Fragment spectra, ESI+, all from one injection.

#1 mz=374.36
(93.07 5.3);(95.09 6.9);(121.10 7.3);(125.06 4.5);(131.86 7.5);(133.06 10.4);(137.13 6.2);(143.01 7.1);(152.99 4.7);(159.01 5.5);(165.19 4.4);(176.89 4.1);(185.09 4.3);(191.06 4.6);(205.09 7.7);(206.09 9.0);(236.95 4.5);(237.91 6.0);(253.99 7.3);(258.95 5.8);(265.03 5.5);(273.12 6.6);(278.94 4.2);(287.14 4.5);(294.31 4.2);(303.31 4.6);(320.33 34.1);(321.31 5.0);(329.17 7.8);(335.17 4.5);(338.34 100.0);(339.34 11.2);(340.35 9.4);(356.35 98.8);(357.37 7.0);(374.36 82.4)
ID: Fragments: 356.35 C22H46NO2+, 338.34 C22H44NO+, 320.33 C22H42N+. Tentative composition C22H48NO3+. Confidence 0.55. RT 3.0 min.

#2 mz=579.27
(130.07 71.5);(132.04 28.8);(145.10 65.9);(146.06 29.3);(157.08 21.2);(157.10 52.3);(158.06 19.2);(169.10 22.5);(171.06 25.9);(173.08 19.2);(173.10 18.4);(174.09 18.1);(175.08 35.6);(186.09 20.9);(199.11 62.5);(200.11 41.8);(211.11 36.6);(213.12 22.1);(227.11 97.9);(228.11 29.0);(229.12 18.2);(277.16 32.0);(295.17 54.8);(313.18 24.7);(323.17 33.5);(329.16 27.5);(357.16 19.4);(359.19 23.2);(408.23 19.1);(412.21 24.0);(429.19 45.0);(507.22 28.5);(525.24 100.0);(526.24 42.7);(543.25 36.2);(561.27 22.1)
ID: Tentative composition C32H39N2O8+. This scan alone may not settle the call. Confidence 0.64. RT 3.0 min.
Candidates for C32H38N2O8 [M+H]+, with the chance of each: 0.17 Mefeserpine, COC(=O)C1C2CC3c4[nH]c5cc(OC)ccc5c4CCN3CC2CC(OC(=O)COc2ccc(OC)cc2)C1OC | 0.13 COC(=O)C1C2CC3c4[nH]c5cc(OC)ccc5c4CCN3CC2CC(OC(=O)c2cc(OC)cc(OC)c2)C1OC | 0.12 COC(=O)C1C2CC3c4[nH]c5cc(OC)ccc5c4CCN3CC2CC(OC(=O)c2ccc(OC)c(OC)c2)C1OC | 0.58 something else

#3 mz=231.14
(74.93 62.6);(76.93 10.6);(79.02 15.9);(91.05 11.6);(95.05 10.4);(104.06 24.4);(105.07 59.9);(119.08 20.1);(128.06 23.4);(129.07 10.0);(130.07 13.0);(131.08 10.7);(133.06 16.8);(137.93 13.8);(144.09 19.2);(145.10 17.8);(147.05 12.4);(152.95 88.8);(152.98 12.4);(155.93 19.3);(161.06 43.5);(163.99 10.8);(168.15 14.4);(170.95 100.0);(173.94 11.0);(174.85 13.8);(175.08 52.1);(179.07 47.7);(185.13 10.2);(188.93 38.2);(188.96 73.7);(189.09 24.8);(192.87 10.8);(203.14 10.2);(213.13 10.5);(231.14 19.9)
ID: Assigned ions: 175.08 C11H11O2+, 161.06 C10H9O2+, 145.10 C11H13+, 133.06 C9H9O+, 105.07 C8H9+, 79.02 C5H3O+. Tentative composition C15H19O2+. RT 2.9 min.

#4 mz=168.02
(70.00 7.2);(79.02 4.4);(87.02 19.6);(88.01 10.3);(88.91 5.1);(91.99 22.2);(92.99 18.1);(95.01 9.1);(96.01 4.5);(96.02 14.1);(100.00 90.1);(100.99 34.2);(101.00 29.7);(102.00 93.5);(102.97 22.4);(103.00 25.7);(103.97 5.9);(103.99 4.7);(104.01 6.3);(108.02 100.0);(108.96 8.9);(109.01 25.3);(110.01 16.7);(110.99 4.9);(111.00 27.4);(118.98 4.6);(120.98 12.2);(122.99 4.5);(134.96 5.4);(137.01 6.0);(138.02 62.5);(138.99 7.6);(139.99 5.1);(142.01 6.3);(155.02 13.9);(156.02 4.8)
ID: Likely magnesium adduct ion: MgC5H8N2OS+. Confidence 0.67. RT 2.5 min.

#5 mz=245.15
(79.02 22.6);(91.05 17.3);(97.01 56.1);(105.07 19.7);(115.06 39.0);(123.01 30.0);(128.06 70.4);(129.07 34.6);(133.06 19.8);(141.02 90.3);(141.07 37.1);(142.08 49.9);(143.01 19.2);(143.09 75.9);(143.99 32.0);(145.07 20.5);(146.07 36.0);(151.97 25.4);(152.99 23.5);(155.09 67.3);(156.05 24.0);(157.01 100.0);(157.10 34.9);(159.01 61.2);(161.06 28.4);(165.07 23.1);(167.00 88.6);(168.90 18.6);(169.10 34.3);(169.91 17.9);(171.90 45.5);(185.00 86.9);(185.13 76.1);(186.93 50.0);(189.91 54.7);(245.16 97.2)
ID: Tentative composition C16H21O2+. This ion alone may not settle the call. RT 3.0 min.

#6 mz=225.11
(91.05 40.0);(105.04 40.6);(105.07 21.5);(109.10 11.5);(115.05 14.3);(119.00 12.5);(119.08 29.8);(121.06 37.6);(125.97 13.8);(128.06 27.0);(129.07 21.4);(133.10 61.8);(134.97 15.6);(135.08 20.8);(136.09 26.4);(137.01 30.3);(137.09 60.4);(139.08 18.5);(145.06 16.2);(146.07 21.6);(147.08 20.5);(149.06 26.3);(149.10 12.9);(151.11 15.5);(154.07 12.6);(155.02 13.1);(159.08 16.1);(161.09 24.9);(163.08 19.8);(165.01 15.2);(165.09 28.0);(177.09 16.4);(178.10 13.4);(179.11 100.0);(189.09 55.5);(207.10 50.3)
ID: Fragment formulas: 179.11 C11H15O2+, 137.09 C9H13O+, 133.10 C10H13+. Ion C12H17O4+, likely [M+H]+ of C12H16O4; structure open. Confidence 0.79. RT 2.3 min.
Candidates for C12H16O4 [M+H]+, with the chance of each: 0.27 CC1=CC2=C(C)C(=O)C(C)(O)C(O)C2CO1 | 0.04 Myxostiol, CC1=C(C)C2=CC(=O)C(C)(O)C(O)C2CO1 | 0.69 something else

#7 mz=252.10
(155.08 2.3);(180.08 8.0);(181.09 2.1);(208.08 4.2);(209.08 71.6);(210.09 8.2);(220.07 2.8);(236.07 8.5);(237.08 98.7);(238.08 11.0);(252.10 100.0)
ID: Assigned ions: 236.07 C15H10NO2+, 180.08 C13H10N+. Ion C16H14NO2+, likely [M+H]+ of C16H13NO2; structure open. Confidence 0.86. RT 2.4 min.

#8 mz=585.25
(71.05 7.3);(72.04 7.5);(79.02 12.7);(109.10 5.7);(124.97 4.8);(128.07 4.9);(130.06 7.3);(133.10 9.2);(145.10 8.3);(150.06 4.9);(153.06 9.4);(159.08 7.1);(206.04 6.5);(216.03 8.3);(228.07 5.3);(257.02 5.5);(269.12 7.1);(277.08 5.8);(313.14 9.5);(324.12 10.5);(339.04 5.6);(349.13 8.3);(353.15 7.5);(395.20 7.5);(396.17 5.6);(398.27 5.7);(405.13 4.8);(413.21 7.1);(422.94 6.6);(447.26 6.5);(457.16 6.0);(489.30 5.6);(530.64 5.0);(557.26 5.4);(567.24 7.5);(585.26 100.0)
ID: Tentative composition C31H38NO10+. The selected precursor is its M+1 isotope peak. Confidence 0.72. RT 3.2 min.

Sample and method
Acquired on: Maxis II HD Bruker q-TOF
Preparation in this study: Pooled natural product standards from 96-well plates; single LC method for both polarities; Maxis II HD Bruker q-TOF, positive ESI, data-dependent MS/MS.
Run type: standard
Dataset: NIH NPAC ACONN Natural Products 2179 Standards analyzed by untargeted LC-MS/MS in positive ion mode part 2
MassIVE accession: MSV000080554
